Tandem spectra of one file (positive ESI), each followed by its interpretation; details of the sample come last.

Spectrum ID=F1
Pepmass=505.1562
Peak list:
[123.0663, 21]; [139.0215, 7] C7H7OS+; [167.0162, 26] C8H7O2S+; [171.0473, 17] C8H11O2S+; [181.0864, 10] C10H13O3+; [187.0245, 5];
[215.0196, 29]; [230.1167, 6] C14H16NO2+; [245.1041, 4]; [258.1103, 3]; [261.0987, 9]; [275.1145, 5];
[291.1454, 100]; [302.0300, 2]; [317.0527, 9]; [428.1472, 2]; [503.1421, 16]; [505.1568, 61] C23H29N4O5S2+ precursor
//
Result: Ion formula probably C23H29N4O5S2+. Observed at 6.0 min.

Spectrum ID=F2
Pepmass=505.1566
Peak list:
[123.0663, 19]; [139.0213, 7] C7H7OS+; [167.0162, 23] C8H7O2S+; [169.0316, 2]; [171.0473, 16] C8H11O2S+; [181.0861, 6] C10H13O3+;
[187.0247, 6]; [215.0196, 29]; [230.1166, 6] C14H16NO2+; [245.1039, 4]; [258.1118, 3]; [261.0982, 7];
[275.1141, 6]; [291.1454, 100]; [292.1482, 15]; [317.0532, 2]; [503.1425, 5]; [505.1573, 69] C23H29N4O5S2+ precursor
//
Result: Ion formula probably C23H29N4O5S2+. Observed at 6.1 min.

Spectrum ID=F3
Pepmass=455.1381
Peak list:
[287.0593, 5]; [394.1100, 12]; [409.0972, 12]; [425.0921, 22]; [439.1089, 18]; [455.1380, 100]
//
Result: Precursor loses C2H6O to 409.0972. Candidate ion formulas, none certain: C17H27O14+ 0.32. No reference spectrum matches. Observed at 6.2 min.

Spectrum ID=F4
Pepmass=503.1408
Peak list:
[123.0662, 8]; [167.0160, 9] C8H7O2S+; [181.0862, 32] C10H13O3+; [185.0087, 3] C8H9OS2+; [215.0192, 9]; [232.0954, 6];
[254.0424, 6]; [291.1451, 45]; [302.0289, 11]; [317.0529, 60]; [367.1228, 6]; [413.1286, 9];
[427.1440, 17]; [445.1010, 5] C20H21N4O4S2+ (C3H6O lost); [475.1481, 11] C22H27N4O4S2+ (CO lost); [503.1411, 100] C23H27N4O5S2+ precursor
//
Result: Ion formula probably C23H27N4O5S2+. This scan alone may not settle the call. Observed at 6.2 min.

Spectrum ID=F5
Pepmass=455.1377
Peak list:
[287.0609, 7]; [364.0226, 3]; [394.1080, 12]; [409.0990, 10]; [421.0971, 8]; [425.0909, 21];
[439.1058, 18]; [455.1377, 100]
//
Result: Precursor loses C2H6O to 409.0990. Candidate ion formulas, none certain: C17H27O14+ 0.28. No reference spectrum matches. Observed at 6.2 min.

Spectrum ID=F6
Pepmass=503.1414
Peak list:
[123.0660, 6]; [167.0163, 6] C8H7O2S+; [181.0863, 32] C10H13O3+; [215.0198, 8]; [254.0429, 6]; [291.1457, 31];
[302.0301, 9] C15H12NO2S2+; [317.0530, 53]; [381.1412, 6]; [413.1270, 9]; [427.1436, 16]; [445.1013, 5] C20H21N4O4S2+ (C3H6O lost);
[459.1178, 5] C21H23N4O4S2+ (C2H4O lost); [475.1474, 12] C22H27N4O4S2+ (CO lost); [485.1310, 4] C23H25N4O4S2+ (H2O lost); [503.1419, 100] C23H27N4O5S2+ precursor
//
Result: Ion C23H27N4O5S2+, likely [M+H]+ of C23H26N4O5S2; structure open. Observed at 6.2 min.

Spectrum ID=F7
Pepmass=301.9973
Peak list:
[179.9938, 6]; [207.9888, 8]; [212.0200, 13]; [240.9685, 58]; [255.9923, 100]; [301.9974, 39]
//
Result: Likely metal adduct ion. Observed at 6.4 min.

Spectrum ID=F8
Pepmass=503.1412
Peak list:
[181.0861, 21] C10H13O3+; [185.0097, 4] C8H9OS2+; [232.0973, 4]; [302.0310, 9] C15H12NO2S2+; [317.0530, 43]; [381.1399, 4];
[398.1033, 2]; [427.1428, 15]; [445.1013, 5] C20H21N4O4S2+ (C3H6O lost); [475.1466, 11] C22H27N4O4S2+ (CO lost); [503.1411, 100] C23H27N4O5S2+ precursor
//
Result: Ion C23H27N4O5S2+, likely [M+H]+ of C23H26N4O5S2; structure open. Observed at 6.4 min.

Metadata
Sample origin: Burkholderia cenocepacia
Acquired on: impact II
Study design: Three clinical Burkholderia cenocepacia strains were grown in synthetic cystic fibrosis sputum medium (SCFM2) and LB, with or without trimethoprim, and harvested at 24 and 48 h. The study compares secondary metabolite production across medium, antibiotic and strain.
Sample: strain: J2315; time: 48 h; medium: SCFM2; extract: C18 solid-phase extraction; dose: 30 uM
Dataset: Burkholderia trimethoprim SCFM2vsLB
Keywords: Burkholderia cenocepacia, artificial CF sputum media, trimethoprim
Accession: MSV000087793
